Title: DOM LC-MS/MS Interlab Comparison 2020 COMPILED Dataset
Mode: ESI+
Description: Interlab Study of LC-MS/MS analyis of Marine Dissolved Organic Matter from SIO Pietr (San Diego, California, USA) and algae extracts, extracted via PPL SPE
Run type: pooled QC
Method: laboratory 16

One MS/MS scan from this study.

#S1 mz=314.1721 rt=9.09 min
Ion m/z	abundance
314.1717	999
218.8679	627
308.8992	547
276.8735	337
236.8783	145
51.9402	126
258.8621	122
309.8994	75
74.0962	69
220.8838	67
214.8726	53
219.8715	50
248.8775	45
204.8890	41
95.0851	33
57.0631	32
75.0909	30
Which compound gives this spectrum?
Composition C17H25NNaO3+; not identified further. This ion alone may not settle the call. Some main peaks are unassigned, so the spectrum may be mixed.
